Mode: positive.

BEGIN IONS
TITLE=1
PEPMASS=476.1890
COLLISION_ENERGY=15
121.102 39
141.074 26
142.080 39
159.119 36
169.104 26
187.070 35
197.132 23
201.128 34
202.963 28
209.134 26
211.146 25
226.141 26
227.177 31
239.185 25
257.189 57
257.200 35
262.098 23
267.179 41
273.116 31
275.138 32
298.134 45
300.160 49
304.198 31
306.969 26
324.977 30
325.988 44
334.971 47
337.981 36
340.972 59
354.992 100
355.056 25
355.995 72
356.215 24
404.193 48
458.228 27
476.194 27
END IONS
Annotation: Best ion formula, uncertain: C22H31NNaO9+. Another ion of the same compound would help confirm this. Observed at 352 s.

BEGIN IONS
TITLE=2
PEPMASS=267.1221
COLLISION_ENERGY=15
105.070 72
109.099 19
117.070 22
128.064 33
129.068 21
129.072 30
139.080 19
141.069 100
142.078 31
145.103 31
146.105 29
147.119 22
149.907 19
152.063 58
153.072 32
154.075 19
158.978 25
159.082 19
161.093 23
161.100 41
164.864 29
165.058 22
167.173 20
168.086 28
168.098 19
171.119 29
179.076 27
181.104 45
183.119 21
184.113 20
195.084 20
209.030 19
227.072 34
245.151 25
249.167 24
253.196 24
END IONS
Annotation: Best ion formula, uncertain: C14H19O5+. Some main peaks are unassigned, so the spectrum may be mixed. Observed at 352 s.

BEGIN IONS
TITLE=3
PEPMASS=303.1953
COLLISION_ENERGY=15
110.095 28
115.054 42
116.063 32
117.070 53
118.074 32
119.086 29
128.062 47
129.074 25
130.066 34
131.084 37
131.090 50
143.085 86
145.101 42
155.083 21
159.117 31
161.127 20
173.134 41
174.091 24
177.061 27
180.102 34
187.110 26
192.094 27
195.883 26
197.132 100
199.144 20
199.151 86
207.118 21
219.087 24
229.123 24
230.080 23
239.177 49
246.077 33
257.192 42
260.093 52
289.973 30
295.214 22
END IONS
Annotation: Ion formula C19H27O3+; adduct and structure open. Some main peaks are unassigned, so the spectrum may be mixed. Observed at 355 s.

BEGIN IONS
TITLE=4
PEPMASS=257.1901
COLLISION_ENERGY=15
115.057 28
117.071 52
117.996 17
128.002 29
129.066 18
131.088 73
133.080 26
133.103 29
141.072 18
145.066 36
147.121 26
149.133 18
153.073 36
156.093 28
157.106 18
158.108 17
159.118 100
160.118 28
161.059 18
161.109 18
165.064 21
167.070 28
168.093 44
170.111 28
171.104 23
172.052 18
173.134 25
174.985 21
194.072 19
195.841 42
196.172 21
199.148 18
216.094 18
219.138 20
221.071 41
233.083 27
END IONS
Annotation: Ion formula C18H25O+; adduct and structure open. Some main peaks are unassigned, so the spectrum may be mixed. Observed at 356 s.

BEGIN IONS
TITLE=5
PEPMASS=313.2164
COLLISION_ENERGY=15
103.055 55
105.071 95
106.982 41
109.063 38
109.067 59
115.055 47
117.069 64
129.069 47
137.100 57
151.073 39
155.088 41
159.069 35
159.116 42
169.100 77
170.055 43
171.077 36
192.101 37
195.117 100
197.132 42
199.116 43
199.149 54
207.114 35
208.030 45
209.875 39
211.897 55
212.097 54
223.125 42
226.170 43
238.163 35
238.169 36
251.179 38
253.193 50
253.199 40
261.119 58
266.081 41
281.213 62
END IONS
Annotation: Best ion formula, uncertain: C21H29O2+. Some main peaks are unassigned, so the spectrum may be mixed. Observed at 357 s.

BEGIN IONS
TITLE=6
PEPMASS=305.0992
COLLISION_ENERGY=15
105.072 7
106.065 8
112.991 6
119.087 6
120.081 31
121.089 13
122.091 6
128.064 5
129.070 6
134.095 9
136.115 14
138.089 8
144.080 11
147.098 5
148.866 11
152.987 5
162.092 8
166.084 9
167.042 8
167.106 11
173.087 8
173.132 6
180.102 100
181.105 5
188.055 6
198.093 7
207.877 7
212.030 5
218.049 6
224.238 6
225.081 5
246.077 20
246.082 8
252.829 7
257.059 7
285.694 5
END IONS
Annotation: Small ions: 120.081 C8H10N+, 119.087 C9H11+. Possible markers: 120.081 (phenylalanine immonium). Observed at 359 s.

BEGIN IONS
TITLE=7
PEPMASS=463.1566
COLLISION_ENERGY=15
115.057 5
127.035 6
137.061 6
156.993 4
159.045 6 C10H7O2+
161.006 5 C3H6NaO6+
163.074 6 C8H12NaO2+
187.008 5 C3H7O9+
199.020 8 C6H8NaO6+
201.053 7 C10H10NaO3+
203.069 4
209.132 6 C16H17+
226.040 8
247.067 6 C6H15O10+
274.061 5
285.196 5
287.127 100 C15H20NaO4+
288.131 20
288.140 6
291.158 7
301.169 4
302.138 5
304.099 4
307.124 5
308.210 5
320.083 11
358.097 5
360.968 4
363.109 4 C18H19O8+
385.139 5
388.136 5
424.100 6
424.126 5
446.949 7
459.736 6
463.151 9
END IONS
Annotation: Best ion formula, uncertain: C21H28NaO10+. Estimated probability 0.58. Observed at 360 s.

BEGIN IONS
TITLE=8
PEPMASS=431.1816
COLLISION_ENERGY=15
109.103 19 C8H13+
118.972 17
121.099 14
123.117 15 C9H15+
131.088 31
133.101 30 C10H13+
143.082 16 C6H11N2O2+
144.081 15 C10H10N+
145.101 100 C11H13+
157.098 14 C7H13N2O2+
159.118 22 C12H15+
161.005 19
161.061 20 C10H9O2+
161.134 23 C12H17+
173.137 32
176.883 20
187.123 24 C12H15N2+
189.090 19 C12H13O2+
199.025 20 C8H7O6+
213.136 17
217.032 91
238.182 19
239.184 25
247.061 14 C13H11O5+
248.121 21
248.131 18
253.161 14 C18H21O+
255.156 35
255.164 28
256.160 27
257.112 51 C11H17N2O5+
259.131 52
307.099 16 C19H15O4+
316.120 17 C17H18NO5+
374.732 19
428.283 15
END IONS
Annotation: Best ion formula, uncertain: C22H27N2O7+. A better scan would help confirm this. Estimated probability 0.76. Observed at 362 s.

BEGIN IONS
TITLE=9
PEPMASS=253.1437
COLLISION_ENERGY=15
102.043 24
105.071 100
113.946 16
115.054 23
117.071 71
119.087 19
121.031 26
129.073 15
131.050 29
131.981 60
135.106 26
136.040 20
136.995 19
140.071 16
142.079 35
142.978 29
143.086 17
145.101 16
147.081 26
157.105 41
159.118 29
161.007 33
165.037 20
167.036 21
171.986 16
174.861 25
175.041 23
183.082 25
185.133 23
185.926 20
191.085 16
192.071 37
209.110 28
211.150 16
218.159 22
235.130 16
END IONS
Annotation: Best ion formula, uncertain: C14H21O4+. Some main peaks are unassigned, so the spectrum may be mixed. Observed at 364 s.

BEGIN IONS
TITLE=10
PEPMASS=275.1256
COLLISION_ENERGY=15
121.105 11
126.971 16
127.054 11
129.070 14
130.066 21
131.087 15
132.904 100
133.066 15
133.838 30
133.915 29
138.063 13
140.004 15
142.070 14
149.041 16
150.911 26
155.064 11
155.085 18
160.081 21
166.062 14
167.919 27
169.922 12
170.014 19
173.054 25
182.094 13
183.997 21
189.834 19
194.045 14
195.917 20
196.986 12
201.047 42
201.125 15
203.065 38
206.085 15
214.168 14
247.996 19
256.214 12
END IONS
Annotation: Best ion formula, uncertain: C14H20NaO4+. Another ion of the same compound would help confirm this. Some main peaks are unassigned, so the spectrum may be mixed. Observed at 366 s.

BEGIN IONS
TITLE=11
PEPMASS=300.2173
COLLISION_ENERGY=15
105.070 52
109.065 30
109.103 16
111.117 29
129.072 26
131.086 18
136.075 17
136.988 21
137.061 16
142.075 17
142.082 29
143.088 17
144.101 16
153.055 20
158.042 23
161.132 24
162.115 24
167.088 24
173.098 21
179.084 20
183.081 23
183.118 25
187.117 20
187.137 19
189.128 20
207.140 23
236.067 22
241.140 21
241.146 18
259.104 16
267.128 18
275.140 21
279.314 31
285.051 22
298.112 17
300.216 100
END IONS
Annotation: Best ion formula, uncertain: C16H30NO4+. A better scan would help confirm this. Some main peaks are unassigned, so the spectrum may be mixed. Observed at 372 s.

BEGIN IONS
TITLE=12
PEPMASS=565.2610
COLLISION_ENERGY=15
109.980 3
110.913 4
115.052 3
159.027 4 C4H8NaO5+
171.116 3
174.011 4
203.145 3
270.085 3
297.044 3
297.070 4
328.102 3
355.104 3
360.075 5
377.037 4
378.129 3
388.211 4
388.223 3
389.115 3
389.127 6
389.133 2
389.230 100 C21H34NaO5+
390.115 3
390.233 21
391.102 3
391.154 5 C15H28NaO10+
391.212 4
391.235 3
391.950 3
393.232 3
394.219 4
394.707 2
427.161 3
432.163 4
447.205 3
509.248 3
565.263 40 C27H42NaO11+ precursor
END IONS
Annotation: Best ion formula, uncertain: C27H42NaO11+. Estimated probability 0.81. Observed at 374 s.

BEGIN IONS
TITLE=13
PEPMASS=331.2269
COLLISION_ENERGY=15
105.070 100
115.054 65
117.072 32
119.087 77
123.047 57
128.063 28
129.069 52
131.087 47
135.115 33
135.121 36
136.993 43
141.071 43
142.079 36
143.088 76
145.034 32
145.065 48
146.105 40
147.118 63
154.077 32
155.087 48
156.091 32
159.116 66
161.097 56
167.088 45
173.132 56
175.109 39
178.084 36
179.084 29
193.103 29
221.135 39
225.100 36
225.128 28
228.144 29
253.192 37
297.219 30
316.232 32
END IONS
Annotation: Best ion formula, uncertain: C21H31O3+. Some main peaks are unassigned, so the spectrum may be mixed. Observed at 377 s.

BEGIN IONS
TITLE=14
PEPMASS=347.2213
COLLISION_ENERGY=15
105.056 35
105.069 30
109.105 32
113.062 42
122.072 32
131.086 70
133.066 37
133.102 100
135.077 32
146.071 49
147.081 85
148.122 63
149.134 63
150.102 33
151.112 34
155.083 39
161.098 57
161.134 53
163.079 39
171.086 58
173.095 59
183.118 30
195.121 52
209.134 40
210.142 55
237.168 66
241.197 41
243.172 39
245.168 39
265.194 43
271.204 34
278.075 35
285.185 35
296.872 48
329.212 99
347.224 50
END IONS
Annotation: Ion formula C21H31O4+; adduct and structure open. Observed at 381 s.

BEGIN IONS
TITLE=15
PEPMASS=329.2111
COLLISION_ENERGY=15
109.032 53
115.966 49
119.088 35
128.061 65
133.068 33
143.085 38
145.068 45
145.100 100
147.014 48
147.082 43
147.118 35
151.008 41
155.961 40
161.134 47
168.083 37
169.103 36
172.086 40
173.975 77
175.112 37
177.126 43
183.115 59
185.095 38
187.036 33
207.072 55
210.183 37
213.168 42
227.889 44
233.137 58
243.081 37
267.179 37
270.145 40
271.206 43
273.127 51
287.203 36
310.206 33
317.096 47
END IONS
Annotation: Best ion formula, uncertain: C21H29O3+. Some main peaks are unassigned, so the spectrum may be mixed. Observed at 381 s.

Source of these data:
Instrument: Waters SYNAPT G2-S
